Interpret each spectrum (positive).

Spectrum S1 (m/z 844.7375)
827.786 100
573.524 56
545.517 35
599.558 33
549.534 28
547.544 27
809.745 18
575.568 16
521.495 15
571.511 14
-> Best ion formula, uncertain: C53H98NO6+. Retention 4151 s.

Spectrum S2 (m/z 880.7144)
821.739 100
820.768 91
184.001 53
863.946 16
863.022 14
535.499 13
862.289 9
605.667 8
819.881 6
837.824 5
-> Best ion formula, uncertain: C52H99NO7P+. This scan alone may not settle the call. Retention 4157 s.

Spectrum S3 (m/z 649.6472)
295.300 100 C20H39O+
95.085 94 C7H11+
323.331 90 C22H43O+
109.101 66 C8H13+
97.101 48 C7H13+
297.279 37 C19H37O2+
123.117 37 C9H15+
239.237 27 C16H31O+
257.248 20 C16H33O2+
111.117 19 C8H15+
-> Best ion formula, uncertain: C43H85O3+. Another ion of the same compound would help confirm this. Retention 4161 s.

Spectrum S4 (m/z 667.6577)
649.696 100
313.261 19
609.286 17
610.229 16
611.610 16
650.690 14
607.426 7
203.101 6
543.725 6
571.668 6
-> Best ion formula, uncertain: C43H87O4+. This scan alone may not settle the call. Retention 4164 s.

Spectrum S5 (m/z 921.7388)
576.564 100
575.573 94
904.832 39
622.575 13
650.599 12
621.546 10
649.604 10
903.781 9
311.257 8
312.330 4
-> Best ion formula, uncertain: C54H102N2O7P+. Another ion of the same compound would help confirm this. Retention 4166 s.

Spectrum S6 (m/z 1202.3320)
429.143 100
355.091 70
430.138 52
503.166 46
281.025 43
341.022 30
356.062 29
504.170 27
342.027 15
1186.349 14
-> Reads as siloxane background ion. This scan alone may not settle the call. Retention 4170 s.

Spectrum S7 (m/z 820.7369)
549.562 100 C37H73O2+
521.554 94
575.589 66
803.789 24
547.625 20
603.606 12 C41H79O2+
577.564 4
-> The ion is C51H98NO6+. Likely class: Glycerolipids. This scan alone may not settle the call. Retention 4178 s.

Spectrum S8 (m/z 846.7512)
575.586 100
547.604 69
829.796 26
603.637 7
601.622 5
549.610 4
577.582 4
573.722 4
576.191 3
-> The ion is C53H100NO6+. This scan alone may not settle the call. Retention 4183 s.

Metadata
Sample origin: Homo sapiens
Instrument: LTQ Orbitrap Velos
Sample: material: Calu-3 2B4 cells; time: 0 hours; method: lipidomics, positive mode; treatment: mock infection
Data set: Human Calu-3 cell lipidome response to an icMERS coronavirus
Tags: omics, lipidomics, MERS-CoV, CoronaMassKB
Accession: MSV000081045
